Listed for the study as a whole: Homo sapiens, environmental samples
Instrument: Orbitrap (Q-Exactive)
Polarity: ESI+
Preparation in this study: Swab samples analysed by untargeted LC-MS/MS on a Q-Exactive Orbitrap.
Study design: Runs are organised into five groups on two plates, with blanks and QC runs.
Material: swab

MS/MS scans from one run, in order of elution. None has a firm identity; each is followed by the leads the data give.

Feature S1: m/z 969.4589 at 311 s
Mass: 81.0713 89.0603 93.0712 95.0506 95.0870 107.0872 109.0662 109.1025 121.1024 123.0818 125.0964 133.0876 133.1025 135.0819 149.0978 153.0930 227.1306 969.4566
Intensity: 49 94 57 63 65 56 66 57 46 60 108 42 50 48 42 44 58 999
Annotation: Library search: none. Formula: undetermined. By mass alone: 89.0603 C4H9O2+.

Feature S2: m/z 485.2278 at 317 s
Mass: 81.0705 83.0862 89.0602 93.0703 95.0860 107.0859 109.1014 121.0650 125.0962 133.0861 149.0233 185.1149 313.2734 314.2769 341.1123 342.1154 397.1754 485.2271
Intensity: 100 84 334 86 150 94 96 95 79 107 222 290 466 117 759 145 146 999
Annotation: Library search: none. Formula: undetermined. By mass alone: 121.0650 C8H9O+, 109.1014 C8H13+, 107.0859 C8H11+, 95.0860 C7H11+, 93.0703 C7H9+, 89.0602 C4H9O2+, 83.0862 C6H11+, 81.0705 C6H9+.

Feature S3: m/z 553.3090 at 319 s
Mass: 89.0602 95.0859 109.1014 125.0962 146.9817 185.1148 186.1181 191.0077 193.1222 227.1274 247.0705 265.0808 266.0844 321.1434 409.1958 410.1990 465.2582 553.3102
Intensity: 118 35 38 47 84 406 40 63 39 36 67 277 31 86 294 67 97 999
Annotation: C24H51NaO10P+; most likely C24H51O10P as [M+Na]+. No structure assigned. Likely class: Organic phosphoric acids and derivatives. (p = 0.80).
Structure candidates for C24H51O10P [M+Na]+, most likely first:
tris[2-(2-butoxyethoxy)ethyl] phosphate, CCCCOCCOCCOP(=O)(OCCOCCOCCCC)OCCOCCOCCCC, p=0.48
tris[1-(1-butoxyethoxy)ethyl] phosphate, CCCCOC(C)OC(C)OP(=O)(OC(C)OC(C)OCCCC)OC(C)OC(C)OCCCC, p=0.03
CC(C)COCCOCCOP(=O)(OCCOCCOCC(C)C)OCCOCCOCC(C)C (in silico), p=0.03
other, p=0.46
Fragment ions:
89.0602 C4H9O2+
95.0859 C7H11+
109.1014 C8H13+
146.9817 C2H5NaO4P+
185.1148 C8H18NaO3+
191.0077 C4H9NaO5P+
193.1222 C12H17O2+
227.1274 C12H19O4+
247.0705 C8H17NaO5P+
265.0808 C8H19NaO6P+
321.1434 C12H27NaO6P+
409.1958 C16H35NaO8P+
465.2582 C20H43NaO8P+
553.3102 C24H51NaO10P+ (precursor)

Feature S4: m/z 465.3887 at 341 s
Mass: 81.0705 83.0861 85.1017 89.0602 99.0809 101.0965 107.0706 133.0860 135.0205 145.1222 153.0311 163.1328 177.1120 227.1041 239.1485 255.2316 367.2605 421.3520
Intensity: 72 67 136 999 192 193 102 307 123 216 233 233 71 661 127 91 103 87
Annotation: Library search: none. Formula: undetermined. By mass alone: 163.1328 C8H19O3+, 107.0706 C4H11O3+, 101.0965 C6H13O+, 99.0809 C6H11O+, 89.0602 C4H9O2+, 85.1017 C6H13+, 83.0861 C6H11+, 81.0705 C6H9+.

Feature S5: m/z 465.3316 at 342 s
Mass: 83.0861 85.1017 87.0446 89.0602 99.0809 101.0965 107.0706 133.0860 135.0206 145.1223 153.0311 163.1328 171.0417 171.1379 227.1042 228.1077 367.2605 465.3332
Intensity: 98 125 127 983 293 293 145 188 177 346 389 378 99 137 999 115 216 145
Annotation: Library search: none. Formula: undetermined. By mass alone: 163.1328 C8H19O3+, 107.0706 C4H11O3+, 101.0965 C6H13O+, 99.0809 C6H11O+, 89.0602 C4H9O2+, 87.0446 C4H7O2+, 85.1017 C6H13+, 83.0861 C6H11+.

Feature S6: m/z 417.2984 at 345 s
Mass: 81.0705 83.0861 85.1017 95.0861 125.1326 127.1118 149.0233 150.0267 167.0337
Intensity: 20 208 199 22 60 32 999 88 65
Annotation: C26H41O4+; most likely C26H40O4 as [M+H]+. No structure assigned. (p = 0.78).
Structure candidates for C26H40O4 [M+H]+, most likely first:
CCCCCC=CCCOC(=O)c1ccccc1C(=O)OCCCCCCCCC (in silico), p=0.13
other, p=0.87
Fragment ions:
83.0861 C6H11+
85.1017 C6H13+
125.1326 C9H17+
149.0233 C8H5O3+
167.0337 C8H7O4+

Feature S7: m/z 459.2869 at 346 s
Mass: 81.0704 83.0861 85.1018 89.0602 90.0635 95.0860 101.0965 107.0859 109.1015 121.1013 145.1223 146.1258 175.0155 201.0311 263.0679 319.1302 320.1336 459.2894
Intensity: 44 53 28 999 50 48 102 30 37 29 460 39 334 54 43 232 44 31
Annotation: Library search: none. Ranked ion formulas (unconfirmed): C24H44O6P+, score 0.58. If right, neutral C24H43O6P, [M+H]+. Assuming C24H44O6P+: assigned ions: 319.1302 C14H24O6P+, 263.0679 C10H16O6P+, 201.0311 C8H10O4P+, 175.0155 C6H8O4P+, 145.1223 C8H17O2+, 101.0965 C6H13O+, 95.0860 C7H11+, 83.0861 C6H11+, 81.0704 C6H9+.

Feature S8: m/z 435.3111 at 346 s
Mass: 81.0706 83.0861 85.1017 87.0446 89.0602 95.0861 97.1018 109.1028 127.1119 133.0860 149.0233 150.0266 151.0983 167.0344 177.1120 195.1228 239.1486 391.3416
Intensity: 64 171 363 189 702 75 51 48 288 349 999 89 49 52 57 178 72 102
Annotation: Best ion formula, uncertain: C26H43O5+. This ion alone may not settle the call. (p = 0.69).
Fragment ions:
81.0706 C6H9+
83.0861 C6H11+
85.1017 C6H13+
87.0446 C4H7O2+
95.0861 C7H11+
97.1018 C7H13+
127.1119 C8H15O+
149.0233 C8H5O3+
167.0344 C8H7O4+
195.1228 C8H19O5+

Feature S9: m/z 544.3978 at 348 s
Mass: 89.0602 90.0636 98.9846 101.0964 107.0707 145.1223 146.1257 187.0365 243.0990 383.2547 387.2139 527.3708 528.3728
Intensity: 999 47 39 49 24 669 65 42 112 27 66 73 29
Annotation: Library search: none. Ranked ion formulas (unconfirmed): C28H54N3O7+, score 0.18; C31H55NNaO5+, score 0.08. By mass alone: 89.0602 C4H9O2+.

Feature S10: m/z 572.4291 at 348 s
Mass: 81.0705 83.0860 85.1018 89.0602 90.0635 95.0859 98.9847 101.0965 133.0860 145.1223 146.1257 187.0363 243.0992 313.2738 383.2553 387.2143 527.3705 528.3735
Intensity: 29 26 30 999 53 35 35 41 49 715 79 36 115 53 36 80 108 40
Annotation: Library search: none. Formula: undetermined. Losses from the precursor: C2H7N to 527.3705. By mass alone: 89.0602 C4H9O2+.

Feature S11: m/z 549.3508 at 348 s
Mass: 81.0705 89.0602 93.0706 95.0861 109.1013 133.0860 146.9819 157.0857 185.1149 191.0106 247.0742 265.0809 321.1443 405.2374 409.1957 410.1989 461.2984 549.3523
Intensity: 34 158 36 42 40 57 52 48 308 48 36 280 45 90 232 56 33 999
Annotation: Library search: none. Formula: undetermined. By mass alone: 109.1013 C8H13+, 95.0861 C7H11+, 93.0706 C7H9+, 89.0602 C4H9O2+, 81.0705 C6H9+.
